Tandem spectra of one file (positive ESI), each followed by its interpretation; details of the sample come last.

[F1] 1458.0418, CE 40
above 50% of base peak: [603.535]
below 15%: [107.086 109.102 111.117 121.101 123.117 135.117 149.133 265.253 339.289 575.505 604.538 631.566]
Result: Composition C81H151O17P2+; not identified further. Much of the strong signal is not assigned to this ion. RT 10.3 min.

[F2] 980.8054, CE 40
above 50% of base peak: [102.128 [C6H16N+]]
15-50%: [69.071 [C5H9+] 83.086 [C6H11+] 88.113 [C5H14N+] 97.102 [C7H13+] 635.541 [C38H76KO4+]]
below 15%: [71.086 [C5H11+] 74.097 [C4H12N+] 79.055 [C6H7+] 81.071 [C6H9+] 85.102 [C6H13+] 91.055 [C7H7+] 93.071 [C7H9+] 95.086 [C7H11+] 105.070 [C8H9+] 109.102 [C8H13+] 111.118 [C8H15+] 117.071 [C9H9+] 119.086 131.085 [C10H11+] 695.500 697.518]
Result: Best ion formula, uncertain: C60H111KNO6+. Another ion of the same compound would help confirm this. RT 10.2 min.

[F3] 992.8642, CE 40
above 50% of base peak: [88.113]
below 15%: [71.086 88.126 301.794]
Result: Best ion formula, uncertain: C64H114NO6+. RT 10.3 min.

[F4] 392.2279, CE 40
above 50% of base peak: [113.060 [C6H9O2+]]
below 15%: [69.034 [C4H5O+] 149.024 150.027 301.784]
Result: [M+NH4]+ of C18H30O8; a weak lead is C=C(C)C(=O)OCCOCCOCCOCCOCCOC(=O)C(=C)C or something close to it. RT 10.2 min.
Structure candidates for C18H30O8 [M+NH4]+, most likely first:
C=C(C)C(=O)OCCOCCOCCOCCOCCOC(=O)C(=C)C (37%)
not listed (63%)

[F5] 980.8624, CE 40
above 50% of base peak: [102.128]
15-50%: [74.097]
below 15%: [75.101 85.102 [C6H13+] 88.113 91.055 93.071 97.102 635.542 723.532]
Result: Best ion formula, uncertain: C63H114NO6+. A better scan would help confirm this. RT 10.3 min.

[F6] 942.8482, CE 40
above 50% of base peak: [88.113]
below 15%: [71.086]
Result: Best ion formula, uncertain: C60H112NO6+. RT 10.3 min.

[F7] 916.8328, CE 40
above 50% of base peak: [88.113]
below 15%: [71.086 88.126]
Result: Best ion formula, uncertain: C58H110NO6+. RT 10.3 min.

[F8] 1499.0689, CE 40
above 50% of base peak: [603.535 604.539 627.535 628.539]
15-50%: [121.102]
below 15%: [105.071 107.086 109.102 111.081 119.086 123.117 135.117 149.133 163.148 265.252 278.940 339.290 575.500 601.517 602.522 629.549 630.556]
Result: Composition C83H154NO17P2+; not identified further. Much of the strong signal is not assigned to this ion. RT 10.2 min.

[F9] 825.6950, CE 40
above 50% of base peak: [825.696 [C51H94NaO6+ precursor]]
15-50%: [67.055 [C5H7+] 69.071 [C5H9+] 81.071 [C6H9+] 95.086 [C7H11+]]
below 15%: [71.086 [C5H11+] 79.055 [C6H7+] 83.086 [C6H11+] 85.102 [C6H13+] 93.071 [C7H9+] 97.102 [C7H13+] 107.086 [C8H11+] 109.102 [C8H13+] 121.102 [C9H13+] 135.118 [C10H15+] 301.795 543.443 549.488 [C33H66NaO4+] 553.504 569.454 571.471 597.487]
Result: Likely formula C51H94O6 ([M+Na]+, ion C51H94NaO6+). Likely class: Glycerolipids. RT 10.1 min.

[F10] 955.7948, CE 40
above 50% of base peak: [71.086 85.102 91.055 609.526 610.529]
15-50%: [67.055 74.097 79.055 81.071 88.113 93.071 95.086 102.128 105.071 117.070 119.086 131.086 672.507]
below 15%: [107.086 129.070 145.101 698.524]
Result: Best ion formula, uncertain: C63H104NO5+. The selected precursor is its M+1 isotope peak. RT 10.2 min.

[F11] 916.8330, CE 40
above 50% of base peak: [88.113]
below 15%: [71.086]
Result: Best ion formula, uncertain: C58H110NO6+. RT 10.2 min.

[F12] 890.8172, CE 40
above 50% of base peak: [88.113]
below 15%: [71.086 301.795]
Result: Best ion formula, uncertain: C56H108NO6+. RT 10.2 min.

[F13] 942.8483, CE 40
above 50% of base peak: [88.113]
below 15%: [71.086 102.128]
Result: Best ion formula, uncertain: C60H112NO6+. RT 10.2 min.

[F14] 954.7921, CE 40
above 50% of base peak: [71.086 [C5H11+] 85.102 [C6H13+] 609.525]
15-50%: [67.055 [C5H7+] 74.097 79.055 [C6H7+] 81.071 [C6H9+] 88.113 91.055 [C7H7+] 93.071 [C7H9+] 105.070 [C8H9+] 117.070 [C9H9+] 119.086 [C9H11+] 131.086 [C10H11+]]
below 15%: [95.086 [C7H11+] 102.128 129.070 [C10H9+] 133.101 [C10H13+] 143.086 [C11H11+] 145.102 [C11H13+] 671.505 697.517]
Result: Best ion formula, uncertain: C63H104NO5+. RT 10.2 min.

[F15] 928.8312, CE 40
above 50% of base peak: [74.097]
below 15%: [67.055 69.071 71.086 74.061 79.055 81.071 83.086 88.113 91.055 [C7H7+] 93.071 95.086 97.102 100.113 105.071 109.102 119.086 121.102 301.800 600.508 646.489 671.500]
Result: Best ion formula, uncertain: C59H110NO6+. RT 10.3 min.

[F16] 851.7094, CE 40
above 50% of base peak: [851.712 [C53H96NaO6+ precursor]]
15-50%: [67.055 [C5H7+] 69.071 [C5H9+] 74.097 81.071 [C6H9+] 95.086 [C7H11+]]
below 15%: [71.086 [C5H11+] 79.055 [C6H7+] 83.086 [C6H11+] 91.055 [C7H7+] 93.071 [C7H9+] 97.102 [C7H13+] 107.086 [C8H11+] 109.102 [C8H13+] 111.081 [C7H11O+] 121.102 [C9H13+] 123.117 [C9H15+] 135.117 [C10H15+] 301.789 569.457 [C35H62NaO4+] 575.505 [C35H68NaO4+] 597.486]
Result: Best ion formula, uncertain: C53H96NaO6+. Likely class: Glycerolipids. RT 10.2 min.

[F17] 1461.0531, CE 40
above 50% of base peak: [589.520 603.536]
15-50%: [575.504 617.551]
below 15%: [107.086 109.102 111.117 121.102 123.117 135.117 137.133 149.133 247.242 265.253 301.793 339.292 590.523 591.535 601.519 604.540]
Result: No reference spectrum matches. No confident formula. By mass alone: 121.102 C9H13+, 109.102 C8H13+, 107.086 C8H11+. RT 10.2 min.

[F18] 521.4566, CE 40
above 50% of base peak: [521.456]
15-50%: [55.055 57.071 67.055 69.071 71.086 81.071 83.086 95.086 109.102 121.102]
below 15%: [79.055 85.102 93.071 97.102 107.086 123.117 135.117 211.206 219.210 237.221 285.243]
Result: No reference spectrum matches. No confident formula. By mass alone: 123.117 C9H15+, 121.102 C9H13+, 109.102 C8H13+, 107.086 C8H11+, 97.102 C7H13+, 95.086 C7H11+, 93.071 C7H9+, 85.102 C6H13+, 83.086 C6H11+, 81.071 C6H9+, 79.055 C6H7+, 71.086 C5H11+, 69.071 C5H9+, 67.055 C5H7+. RT 10.1 min.

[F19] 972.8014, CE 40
above 50% of base peak: [79.055 [C6H7+] 81.071 [C6H9+] 91.055 [C7H7+] 93.071 [C7H9+] 95.086 [C7H11+] 627.536 649.521]
15-50%: [69.071 [C5H9+] 83.086 [C6H11+] 105.070 [C8H9+] 107.086 [C8H11+] 109.102 [C8H13+] 117.070 [C9H9+] 119.086 [C9H11+] 121.102 [C9H13+] 131.086 [C10H11+] 133.102 [C10H13+] 135.117 [C10H15+] 144.175 145.102 [C11H13+] 339.290 673.520]
Result: Composition C63H106NO6+; not identified further. Likely class: Glycerolipids. RT 10.2 min.

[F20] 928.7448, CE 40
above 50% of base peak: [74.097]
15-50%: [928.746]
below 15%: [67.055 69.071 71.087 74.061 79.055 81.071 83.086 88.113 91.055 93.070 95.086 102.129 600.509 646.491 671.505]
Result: Best ion formula, uncertain: C59H100NaO6+. The selected precursor is its M+1 isotope peak. The spectrum may be mixed. RT 10.3 min.

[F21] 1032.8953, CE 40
above 50% of base peak: [102.128]
below 15%: [85.102 [C6H13+] 88.113]
Result: Best ion formula, uncertain: C67H118NO6+. Likely class: Glycerolipids. RT 10.3 min.

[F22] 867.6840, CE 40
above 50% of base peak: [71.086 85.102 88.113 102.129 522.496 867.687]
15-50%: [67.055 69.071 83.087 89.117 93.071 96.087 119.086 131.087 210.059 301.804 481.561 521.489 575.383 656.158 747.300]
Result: Composition C53H96KO6+; not identified further. Another ion of the same compound would help confirm this. RT 10.2 min.

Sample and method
Organism: Homo sapiens
MS platform: Thermo Q Exactive HF hybrid Orbitrap
Run details: treatment: mock infection (DMEM only); material: A549 cells; time: 4 days; strain: A549
Dataset: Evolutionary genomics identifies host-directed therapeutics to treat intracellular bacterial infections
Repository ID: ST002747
